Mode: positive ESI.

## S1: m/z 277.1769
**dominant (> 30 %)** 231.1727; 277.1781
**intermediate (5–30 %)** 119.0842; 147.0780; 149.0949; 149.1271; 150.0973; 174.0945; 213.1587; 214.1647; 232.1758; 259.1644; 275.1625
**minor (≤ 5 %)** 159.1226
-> The ion is C17H25O3+. This scan alone may not settle the call. RT = 259 s

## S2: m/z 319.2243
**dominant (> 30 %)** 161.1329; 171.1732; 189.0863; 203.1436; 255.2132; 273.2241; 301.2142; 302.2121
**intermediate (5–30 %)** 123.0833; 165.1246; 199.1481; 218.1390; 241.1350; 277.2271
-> Neutral losses: H2O to 301.2142. Formula candidates: C20H31O3+ (46% of fragment height). Assuming C20H31O3+: main product ions: 301.2142 C20H29O2+, 273.2241 C19H29O+, 255.2132 C19H27+, 203.1436 C14H19O+, 199.1481 C15H19+, 171.1732 C11H23O+, 161.1329 C12H17+. RT = 254 s

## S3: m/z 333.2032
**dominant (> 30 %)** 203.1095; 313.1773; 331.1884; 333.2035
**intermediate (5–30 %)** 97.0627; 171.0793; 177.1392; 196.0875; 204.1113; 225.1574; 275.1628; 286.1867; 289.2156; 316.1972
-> Tentative composition C20H29O4+. This scan alone may not settle the call. RT = 260 s

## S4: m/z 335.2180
**dominant (> 30 %)** 231.1736 [C16H23O+]; 271.2020; 277.1773 [C17H25O3+ (C3H6O lost)]
**intermediate (5–30 %)** 107.0846 [C8H11+]; 121.0624; 171.1134; 189.1237; 215.1355; 257.1860; 317.2076 [C20H29O3+ (H2O lost)]; 318.2169; 320.2253; 327.1314; 333.1888
-> Tentative composition C20H31O4+. This scan alone may not settle the call. Confidence 0.85. RT = 257 s

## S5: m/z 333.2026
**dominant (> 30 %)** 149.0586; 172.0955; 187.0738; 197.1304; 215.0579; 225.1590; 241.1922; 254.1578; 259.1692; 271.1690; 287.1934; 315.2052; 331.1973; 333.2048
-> Tentative composition C20H29O4+. This scan alone may not settle the call. RT = 246 s

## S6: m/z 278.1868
**dominant (> 30 %)** 278.1876 [C20H24N+ precursor]
**intermediate (5–30 %)** 233.1295 [C18H17+ (C2H7N lost)]
**minor (≤ 5 %)** 91.0527 [C7H7+]; 91.0695; 117.0732; 123.0852; 132.0700; 147.1055; 155.0865 [C12H11+]; 179.0778; 191.0906; 205.1033 [C16H13+ (C4H11N lost)]; 218.1063; 234.1323
-> The ion is C20H24N+. This scan alone may not settle the call. Confidence 0.96. RT = 248 s

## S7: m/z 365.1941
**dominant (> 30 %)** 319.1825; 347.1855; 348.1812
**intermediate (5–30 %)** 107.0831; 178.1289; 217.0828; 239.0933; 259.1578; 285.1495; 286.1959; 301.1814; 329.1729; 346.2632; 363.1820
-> The ion is C20H29O6+. This scan alone may not settle the call. Some main peaks are unassigned, so the spectrum may be mixed. RT = 245 s

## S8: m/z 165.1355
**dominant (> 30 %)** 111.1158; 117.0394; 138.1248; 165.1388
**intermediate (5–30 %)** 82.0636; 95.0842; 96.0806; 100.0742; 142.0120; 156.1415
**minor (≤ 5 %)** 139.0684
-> Neutral losses: HCN to 138.1248. Fragments with one fitting formula: 111.1158 C8H15+. RT = 260 s

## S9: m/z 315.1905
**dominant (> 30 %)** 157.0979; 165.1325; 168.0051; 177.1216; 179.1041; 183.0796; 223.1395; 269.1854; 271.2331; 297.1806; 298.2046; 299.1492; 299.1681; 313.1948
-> Neutral losses: H2O to 297.1806, CH2O2 to 269.1854. RT = 250 s

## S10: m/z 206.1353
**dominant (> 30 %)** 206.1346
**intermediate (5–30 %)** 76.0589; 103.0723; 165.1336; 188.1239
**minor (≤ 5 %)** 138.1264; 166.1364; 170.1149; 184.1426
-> Neutral losses: H2O to 188.1239, 2 H2O to 170.1149. RT = 257 s

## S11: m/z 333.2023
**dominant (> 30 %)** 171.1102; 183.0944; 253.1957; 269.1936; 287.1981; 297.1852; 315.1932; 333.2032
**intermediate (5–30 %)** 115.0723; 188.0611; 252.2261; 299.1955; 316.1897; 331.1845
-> The ion is C20H29O4+. This scan alone may not settle the call. Some main peaks are unassigned, so the spectrum may be mixed. RT = 259 s

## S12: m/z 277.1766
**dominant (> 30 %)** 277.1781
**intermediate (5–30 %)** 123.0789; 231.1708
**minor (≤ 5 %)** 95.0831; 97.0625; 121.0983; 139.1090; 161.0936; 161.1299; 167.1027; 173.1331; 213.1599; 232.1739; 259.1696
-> The ion is C17H25O3+. This scan alone may not settle the call. RT = 257 s

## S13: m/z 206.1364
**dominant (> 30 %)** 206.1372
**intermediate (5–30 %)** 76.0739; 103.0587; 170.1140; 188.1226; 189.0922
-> The ion is C9H20NO4+. This scan alone may not settle the call. RT = 247 s

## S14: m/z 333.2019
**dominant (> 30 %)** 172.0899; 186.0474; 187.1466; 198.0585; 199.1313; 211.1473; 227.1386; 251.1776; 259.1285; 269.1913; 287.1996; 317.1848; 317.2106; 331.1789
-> Tentative composition C20H29O4+. This scan alone may not settle the call. Some main peaks are unassigned, so the spectrum may be mixed. RT = 252 s

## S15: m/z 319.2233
**dominant (> 30 %)** 203.1788 [C15H23+]; 273.2197 [C19H29O+ (CH2O2 lost)]; 277.1767 [C17H25O3+ (C3H6 lost)]; 301.2147 [C20H29O2+ (H2O lost)]; 319.2271 [C20H31O3+ precursor]
**intermediate (5–30 %)** 175.1498 [C13H19+]; 191.1413 [C13H19O+]; 199.1444; 213.1620 [C16H21+]; 217.1586 [C15H21O+]; 245.2216; 255.2108 [C19H27+ (CH2O2 + H2O lost)]; 256.2150; 302.2160
-> Ion C20H31O3+, likely [M+H]+ of C20H30O3; structure open. Confidence 0.71. RT = 255 s.
Chance of each structure for C20H30O3 [M+H]+: Isosteviol, CC12CCC3C(CCC4C(C)(C(=O)O)CCCC34C)(CC1=O)C2 (0.33); not listed (0.67)

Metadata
Source: Homo sapiens
Instrument: maXis
Preparation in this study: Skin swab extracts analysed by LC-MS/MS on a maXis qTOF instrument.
Sample metadata: material: skin swab extract
Dataset: skin swabs
MassIVE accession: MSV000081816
